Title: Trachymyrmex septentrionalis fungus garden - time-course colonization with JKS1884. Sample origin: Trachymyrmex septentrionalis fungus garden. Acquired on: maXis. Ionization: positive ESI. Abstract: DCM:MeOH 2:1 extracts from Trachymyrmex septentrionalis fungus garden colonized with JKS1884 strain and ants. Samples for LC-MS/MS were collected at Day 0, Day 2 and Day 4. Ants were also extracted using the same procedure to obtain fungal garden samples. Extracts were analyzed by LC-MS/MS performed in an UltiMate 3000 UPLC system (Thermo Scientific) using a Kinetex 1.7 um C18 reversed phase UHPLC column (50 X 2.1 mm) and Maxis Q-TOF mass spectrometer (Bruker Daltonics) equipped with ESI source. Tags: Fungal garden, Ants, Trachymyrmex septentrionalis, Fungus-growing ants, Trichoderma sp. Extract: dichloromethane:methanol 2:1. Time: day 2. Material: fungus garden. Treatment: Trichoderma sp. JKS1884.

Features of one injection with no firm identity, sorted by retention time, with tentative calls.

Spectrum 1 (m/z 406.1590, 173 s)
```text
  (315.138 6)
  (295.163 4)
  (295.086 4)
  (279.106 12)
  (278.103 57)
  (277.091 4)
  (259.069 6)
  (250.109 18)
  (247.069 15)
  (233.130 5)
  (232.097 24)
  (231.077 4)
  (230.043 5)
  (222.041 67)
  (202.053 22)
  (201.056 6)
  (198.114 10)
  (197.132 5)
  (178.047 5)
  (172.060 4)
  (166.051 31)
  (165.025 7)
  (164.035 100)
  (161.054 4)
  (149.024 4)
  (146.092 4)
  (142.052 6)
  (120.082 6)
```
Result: Ranked ion formulas (unconfirmed): C19H24N3O7+, score 0.34. By mass alone: 120.082 C8H10N+.

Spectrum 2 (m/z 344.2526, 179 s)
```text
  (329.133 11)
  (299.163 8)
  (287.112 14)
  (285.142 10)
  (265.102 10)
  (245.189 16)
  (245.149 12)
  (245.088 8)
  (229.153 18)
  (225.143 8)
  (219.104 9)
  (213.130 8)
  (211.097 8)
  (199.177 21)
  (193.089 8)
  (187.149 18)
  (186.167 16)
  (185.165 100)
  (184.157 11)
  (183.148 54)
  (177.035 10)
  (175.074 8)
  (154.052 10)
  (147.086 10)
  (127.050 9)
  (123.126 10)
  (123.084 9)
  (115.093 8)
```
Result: Likely formula C17H33N3O4 ([M+H]+, ion C17H34N3O4+).

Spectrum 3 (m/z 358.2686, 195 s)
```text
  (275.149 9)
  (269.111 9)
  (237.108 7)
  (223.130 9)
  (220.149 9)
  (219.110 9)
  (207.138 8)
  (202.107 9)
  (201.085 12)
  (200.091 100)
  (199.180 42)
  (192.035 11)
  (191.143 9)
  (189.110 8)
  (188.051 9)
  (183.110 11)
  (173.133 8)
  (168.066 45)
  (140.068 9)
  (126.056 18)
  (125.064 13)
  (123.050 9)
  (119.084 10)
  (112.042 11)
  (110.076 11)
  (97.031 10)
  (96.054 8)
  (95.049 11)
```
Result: Ion formula probably C18H36N3O4+. This scan alone may not settle the call. (p = 0.89).
Ranked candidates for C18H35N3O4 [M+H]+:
- Leu-leu-leu, CC(C)CC(N)C(=O)NC(CC(C)C)C(=O)NC(CC(C)C)C(=O)O 0.24
- Ile-Ile-Ile, CCC(C)C(N)C(=O)NC(C(=O)NC(C(=O)O)C(C)CC)C(C)CC 0.10
- Leu-Leu-Ile, CCC(C)C(NC(=O)C(CC(C)C)NC(=O)C(N)CC(C)C)C(=O)O 0.04
- Leu-Ile-Ile, CCC(C)C(NC(=O)C(NC(=O)C(N)CC(C)C)C(C)CC)C(=O)O 0.03
- other 0.59

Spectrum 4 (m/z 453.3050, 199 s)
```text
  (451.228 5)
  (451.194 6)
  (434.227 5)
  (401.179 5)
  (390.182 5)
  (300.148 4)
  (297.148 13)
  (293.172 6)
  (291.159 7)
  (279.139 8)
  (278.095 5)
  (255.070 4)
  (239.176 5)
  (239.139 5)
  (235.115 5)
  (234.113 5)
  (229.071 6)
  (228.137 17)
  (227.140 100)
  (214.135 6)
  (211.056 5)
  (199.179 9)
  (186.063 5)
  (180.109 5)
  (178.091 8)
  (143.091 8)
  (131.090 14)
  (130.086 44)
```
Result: Ion formula probably C23H41N4O5+. This scan alone may not settle the call. (p = 0.66)

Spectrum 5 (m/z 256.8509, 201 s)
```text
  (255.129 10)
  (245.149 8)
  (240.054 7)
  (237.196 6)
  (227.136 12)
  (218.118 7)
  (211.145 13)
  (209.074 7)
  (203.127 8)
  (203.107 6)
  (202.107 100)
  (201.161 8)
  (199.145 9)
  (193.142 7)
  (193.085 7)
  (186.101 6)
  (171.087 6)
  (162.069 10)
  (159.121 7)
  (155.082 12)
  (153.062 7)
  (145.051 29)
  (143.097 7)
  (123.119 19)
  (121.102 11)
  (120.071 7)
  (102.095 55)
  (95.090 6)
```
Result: Unknown.

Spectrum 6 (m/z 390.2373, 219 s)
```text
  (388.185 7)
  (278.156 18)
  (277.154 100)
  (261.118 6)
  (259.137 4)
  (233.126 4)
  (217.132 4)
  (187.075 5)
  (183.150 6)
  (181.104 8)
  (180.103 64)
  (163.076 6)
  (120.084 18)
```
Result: Peaks explained: 183.150 C10H19N2O+, 180.103 C10H14NO2+, 163.076 C10H11O2+. Ion formula probably C21H32N3O4+.

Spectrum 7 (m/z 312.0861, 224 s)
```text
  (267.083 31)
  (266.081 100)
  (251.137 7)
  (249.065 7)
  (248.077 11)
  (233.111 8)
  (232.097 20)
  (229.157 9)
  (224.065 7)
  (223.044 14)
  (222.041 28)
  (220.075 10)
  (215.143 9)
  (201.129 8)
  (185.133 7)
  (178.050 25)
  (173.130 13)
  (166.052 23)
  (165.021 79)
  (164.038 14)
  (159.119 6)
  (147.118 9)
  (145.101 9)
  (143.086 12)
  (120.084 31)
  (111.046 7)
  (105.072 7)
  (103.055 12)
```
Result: Composition C17H14NO5+; not identified further. This scan alone may not settle the call.

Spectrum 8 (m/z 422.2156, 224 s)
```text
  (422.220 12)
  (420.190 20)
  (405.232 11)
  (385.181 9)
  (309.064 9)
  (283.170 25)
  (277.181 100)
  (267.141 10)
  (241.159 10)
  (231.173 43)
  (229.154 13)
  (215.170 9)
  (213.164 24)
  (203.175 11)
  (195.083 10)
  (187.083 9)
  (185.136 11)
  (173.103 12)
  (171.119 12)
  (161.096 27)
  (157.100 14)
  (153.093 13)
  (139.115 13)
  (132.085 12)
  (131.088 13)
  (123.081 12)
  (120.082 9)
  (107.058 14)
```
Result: By mass alone: 173.103 C6H13N4O2+, 120.082 C8H10N+.

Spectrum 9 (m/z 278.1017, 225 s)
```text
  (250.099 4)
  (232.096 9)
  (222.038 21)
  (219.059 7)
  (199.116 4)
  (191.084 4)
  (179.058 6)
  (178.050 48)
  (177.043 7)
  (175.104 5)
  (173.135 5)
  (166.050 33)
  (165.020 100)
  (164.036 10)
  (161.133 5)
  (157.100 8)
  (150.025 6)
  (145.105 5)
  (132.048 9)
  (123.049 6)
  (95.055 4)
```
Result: Likely formula C14H15NO5 ([M+H]+, ion C14H16NO5+). This scan alone may not settle the call. (p = 0.76)

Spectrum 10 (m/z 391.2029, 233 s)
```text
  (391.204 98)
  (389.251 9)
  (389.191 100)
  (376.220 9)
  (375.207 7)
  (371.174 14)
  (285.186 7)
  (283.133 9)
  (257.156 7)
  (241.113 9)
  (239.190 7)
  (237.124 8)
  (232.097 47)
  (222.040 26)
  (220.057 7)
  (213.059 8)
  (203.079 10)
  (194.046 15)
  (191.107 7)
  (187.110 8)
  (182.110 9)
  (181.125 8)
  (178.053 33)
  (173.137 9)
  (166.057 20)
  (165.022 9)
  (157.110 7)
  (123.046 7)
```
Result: Unknown.

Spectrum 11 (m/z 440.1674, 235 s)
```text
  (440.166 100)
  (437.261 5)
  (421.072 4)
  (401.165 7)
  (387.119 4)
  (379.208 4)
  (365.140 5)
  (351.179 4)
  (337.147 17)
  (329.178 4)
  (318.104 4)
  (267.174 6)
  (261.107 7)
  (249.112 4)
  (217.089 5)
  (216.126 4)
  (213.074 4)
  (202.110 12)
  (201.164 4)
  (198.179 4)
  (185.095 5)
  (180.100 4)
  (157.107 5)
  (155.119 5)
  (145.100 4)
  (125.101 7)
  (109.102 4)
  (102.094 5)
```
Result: Mass differences fit C2H5NO2 to 365.140. By mass alone: 109.102 C8H13+.

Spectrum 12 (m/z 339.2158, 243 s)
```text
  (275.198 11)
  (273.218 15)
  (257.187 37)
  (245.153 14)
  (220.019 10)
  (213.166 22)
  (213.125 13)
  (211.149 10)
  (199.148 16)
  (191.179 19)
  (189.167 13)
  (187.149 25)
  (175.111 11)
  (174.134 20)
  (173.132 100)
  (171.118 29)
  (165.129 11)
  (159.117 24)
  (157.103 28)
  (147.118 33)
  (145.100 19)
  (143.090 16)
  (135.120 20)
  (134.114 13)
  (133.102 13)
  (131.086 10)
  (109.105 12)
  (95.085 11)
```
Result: Fragments: 213.166 C16H21+, 187.149 C14H19+, 171.118 C13H15+, 159.117 C12H15+, 157.103 C12H13+, 147.118 C11H15+. Ion formula probably C19H31O5+.

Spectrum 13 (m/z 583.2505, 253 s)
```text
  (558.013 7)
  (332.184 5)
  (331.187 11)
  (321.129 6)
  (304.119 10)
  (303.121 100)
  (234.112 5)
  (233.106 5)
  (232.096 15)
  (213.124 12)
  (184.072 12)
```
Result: Ion formula probably C30H40NaO10+. (p = 0.57)

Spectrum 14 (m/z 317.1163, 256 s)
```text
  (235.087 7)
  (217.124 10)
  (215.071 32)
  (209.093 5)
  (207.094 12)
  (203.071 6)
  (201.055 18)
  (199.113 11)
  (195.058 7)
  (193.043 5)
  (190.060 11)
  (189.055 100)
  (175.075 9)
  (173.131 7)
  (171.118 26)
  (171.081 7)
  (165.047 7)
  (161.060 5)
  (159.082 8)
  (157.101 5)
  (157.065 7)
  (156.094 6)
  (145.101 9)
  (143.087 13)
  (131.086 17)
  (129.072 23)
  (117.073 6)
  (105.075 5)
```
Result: [M+H]+ of C15H21ClO5; best candidate, uncertain: Heptelidic acid chlorohydrin, CC(C)C1CCC(O)(CCl)C2C(=O)OCC(C(=O)O)=CC12. Much of the strong signal is not assigned to this ion.

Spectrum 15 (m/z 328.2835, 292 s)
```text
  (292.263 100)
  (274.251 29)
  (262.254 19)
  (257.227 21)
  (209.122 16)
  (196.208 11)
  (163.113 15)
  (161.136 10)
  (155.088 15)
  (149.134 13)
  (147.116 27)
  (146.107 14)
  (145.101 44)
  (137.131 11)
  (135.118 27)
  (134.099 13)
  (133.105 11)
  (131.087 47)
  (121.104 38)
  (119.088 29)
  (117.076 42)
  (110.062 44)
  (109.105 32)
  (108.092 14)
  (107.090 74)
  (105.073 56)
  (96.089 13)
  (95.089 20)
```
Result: Fragments: 262.254 C18H32N+, 257.227 C19H29+, 163.113 C11H15O+, 149.134 C11H17+, 135.118 C10H15+, 131.087 C10H11+. Composition C19H38NO3+; not identified further. Much of the strong signal is not assigned to this ion.

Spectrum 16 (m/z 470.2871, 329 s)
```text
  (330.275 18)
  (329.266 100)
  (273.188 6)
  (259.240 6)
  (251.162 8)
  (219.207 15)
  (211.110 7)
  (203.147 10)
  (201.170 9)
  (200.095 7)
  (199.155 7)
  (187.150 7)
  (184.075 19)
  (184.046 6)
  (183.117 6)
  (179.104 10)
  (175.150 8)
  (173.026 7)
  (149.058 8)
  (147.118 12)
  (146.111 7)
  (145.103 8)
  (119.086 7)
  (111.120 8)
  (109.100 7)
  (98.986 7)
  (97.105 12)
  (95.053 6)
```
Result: By mass alone: 147.118 C11H15+, 145.103 C11H13+, 119.086 C9H11+.

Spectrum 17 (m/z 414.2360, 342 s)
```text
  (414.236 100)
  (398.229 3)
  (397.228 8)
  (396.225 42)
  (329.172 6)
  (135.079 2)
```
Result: Ion formula probably C21H33N3NaO4+. This ion alone may not settle the call. (p = 0.76)

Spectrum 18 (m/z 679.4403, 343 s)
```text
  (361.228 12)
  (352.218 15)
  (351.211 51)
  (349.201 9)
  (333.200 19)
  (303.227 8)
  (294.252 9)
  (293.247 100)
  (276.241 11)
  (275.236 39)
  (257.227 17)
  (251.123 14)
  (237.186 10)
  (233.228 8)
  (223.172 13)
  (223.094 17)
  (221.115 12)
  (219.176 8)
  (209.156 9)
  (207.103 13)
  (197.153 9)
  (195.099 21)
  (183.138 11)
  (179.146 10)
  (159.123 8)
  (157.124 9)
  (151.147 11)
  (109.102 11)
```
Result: By mass alone: 157.124 C9H17O2+, 109.102 C8H13+.

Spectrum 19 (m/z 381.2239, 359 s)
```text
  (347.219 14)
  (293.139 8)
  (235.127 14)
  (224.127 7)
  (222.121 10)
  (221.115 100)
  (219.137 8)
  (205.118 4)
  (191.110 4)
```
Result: Likely formula C19H34O6 ([M+Na]+, ion C19H34NaO6+). This scan alone may not settle the call. (p = 0.85).
Ranked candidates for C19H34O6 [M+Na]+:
- CCCCCC(OO)C1CC(C=CCCCCCCC(=O)OC)OO1 (in silico) 0.09
- other 0.91
